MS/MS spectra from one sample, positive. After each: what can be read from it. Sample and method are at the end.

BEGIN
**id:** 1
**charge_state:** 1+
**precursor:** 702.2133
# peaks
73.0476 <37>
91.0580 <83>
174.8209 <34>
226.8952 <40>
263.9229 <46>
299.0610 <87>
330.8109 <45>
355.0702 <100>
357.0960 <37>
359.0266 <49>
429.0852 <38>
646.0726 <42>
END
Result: Reads as siloxane background ion. A better scan would help confirm this. Elutes at 296 s.

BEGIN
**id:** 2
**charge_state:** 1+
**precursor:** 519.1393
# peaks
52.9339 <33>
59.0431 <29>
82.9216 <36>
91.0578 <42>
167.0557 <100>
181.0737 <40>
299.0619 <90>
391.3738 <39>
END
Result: Reads as siloxane background ion. A better scan would help confirm this. Elutes at 292 s.

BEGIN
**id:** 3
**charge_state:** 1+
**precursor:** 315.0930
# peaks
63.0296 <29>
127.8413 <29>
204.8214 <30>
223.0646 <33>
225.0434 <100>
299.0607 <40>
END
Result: Reads as siloxane background ion. Elutes at 293 s.

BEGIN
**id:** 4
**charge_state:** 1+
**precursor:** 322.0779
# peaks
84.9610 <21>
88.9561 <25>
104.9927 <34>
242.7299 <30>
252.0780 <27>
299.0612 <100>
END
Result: Reads as siloxane background ion. A better scan would help confirm this. Elutes at 293 s.

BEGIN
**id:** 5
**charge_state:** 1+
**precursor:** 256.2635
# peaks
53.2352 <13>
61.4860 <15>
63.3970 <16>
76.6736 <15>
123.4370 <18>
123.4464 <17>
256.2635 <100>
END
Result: The ion is C16H34NO+. A better scan would help confirm this. Elutes at 293 s.

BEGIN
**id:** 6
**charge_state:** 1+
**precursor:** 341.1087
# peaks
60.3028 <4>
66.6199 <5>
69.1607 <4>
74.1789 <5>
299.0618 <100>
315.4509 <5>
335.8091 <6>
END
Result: Reads as siloxane background ion. A better scan would help confirm this. Elutes at 296 s.

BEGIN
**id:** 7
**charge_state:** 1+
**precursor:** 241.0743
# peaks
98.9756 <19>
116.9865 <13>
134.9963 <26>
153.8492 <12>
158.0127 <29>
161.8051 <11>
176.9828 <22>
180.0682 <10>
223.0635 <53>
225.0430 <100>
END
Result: Reads as siloxane background ion. The spectrum may be mixed. Elutes at 293 s.

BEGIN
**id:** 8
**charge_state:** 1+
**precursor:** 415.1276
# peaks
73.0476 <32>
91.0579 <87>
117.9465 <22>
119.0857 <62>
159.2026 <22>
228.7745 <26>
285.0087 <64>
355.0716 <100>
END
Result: Reads as siloxane background ion. Elutes at 292 s.

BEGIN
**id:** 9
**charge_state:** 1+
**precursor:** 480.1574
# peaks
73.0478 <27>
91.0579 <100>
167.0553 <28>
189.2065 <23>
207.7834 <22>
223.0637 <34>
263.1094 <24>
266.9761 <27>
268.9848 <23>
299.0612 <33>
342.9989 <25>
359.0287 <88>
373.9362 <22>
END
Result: Reads as siloxane background ion. Elutes at 295 s.

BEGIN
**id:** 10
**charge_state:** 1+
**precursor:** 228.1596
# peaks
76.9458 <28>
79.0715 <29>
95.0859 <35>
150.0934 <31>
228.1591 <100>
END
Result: Best ion formula, uncertain: C12H22NO3+. The spectrum may be mixed. Elutes at 298 s.

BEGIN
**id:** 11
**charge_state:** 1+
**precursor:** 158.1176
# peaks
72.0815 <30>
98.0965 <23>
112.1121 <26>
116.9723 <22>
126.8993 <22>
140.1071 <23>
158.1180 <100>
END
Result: Assigned ions: 140.1071 C8H14NO+, 112.1121 C7H14N+, 98.0965 C6H12N+, 72.0815 C4H10N+. C8H16NO2+; most likely C8H15NO2 as [M+H]+. No structure assigned. The spectrum may be mixed. Elutes at 295 s.

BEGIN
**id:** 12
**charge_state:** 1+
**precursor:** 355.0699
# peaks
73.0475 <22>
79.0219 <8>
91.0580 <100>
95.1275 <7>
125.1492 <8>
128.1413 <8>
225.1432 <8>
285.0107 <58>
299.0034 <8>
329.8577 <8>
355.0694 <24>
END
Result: Reads as siloxane background ion. Elutes at 294 s.

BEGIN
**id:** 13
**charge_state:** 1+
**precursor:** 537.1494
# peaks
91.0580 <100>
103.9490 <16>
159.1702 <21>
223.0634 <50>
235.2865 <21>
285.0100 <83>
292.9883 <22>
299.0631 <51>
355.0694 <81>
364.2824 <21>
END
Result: Reads as siloxane background ion. Elutes at 296 s.

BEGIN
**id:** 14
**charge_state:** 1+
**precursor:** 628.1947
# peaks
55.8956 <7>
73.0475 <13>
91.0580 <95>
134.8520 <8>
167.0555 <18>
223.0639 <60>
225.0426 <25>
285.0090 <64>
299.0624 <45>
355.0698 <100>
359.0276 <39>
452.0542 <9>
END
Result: Reads as siloxane background ion. Elutes at 295 s.

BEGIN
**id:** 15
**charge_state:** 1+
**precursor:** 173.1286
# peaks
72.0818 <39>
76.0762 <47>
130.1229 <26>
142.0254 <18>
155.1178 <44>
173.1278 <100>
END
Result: Assigned ions: 155.1178 C8H15N2O+, 76.0762 C3H10NO+, 72.0818 C4H10N+. Best ion formula, uncertain: C8H17N2O2+. The spectrum may be mixed. Elutes at 294 s.

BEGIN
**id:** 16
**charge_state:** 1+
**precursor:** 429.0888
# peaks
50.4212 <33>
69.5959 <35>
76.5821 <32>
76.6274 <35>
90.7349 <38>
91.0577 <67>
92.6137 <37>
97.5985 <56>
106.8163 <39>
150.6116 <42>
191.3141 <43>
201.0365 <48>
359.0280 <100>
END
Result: Reads as siloxane background ion. A better scan would help confirm this. Elutes at 298 s.

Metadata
Species: Homo sapiens
MS platform: Thermo Scientific Q Exactive Orbitrap
Material: cerebrospinal fluid
Method: lipidomics positive mode
Treatment: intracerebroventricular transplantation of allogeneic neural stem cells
Time: run-in start (before transplantation)
Clinical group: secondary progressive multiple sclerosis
Run details: time group: START
Data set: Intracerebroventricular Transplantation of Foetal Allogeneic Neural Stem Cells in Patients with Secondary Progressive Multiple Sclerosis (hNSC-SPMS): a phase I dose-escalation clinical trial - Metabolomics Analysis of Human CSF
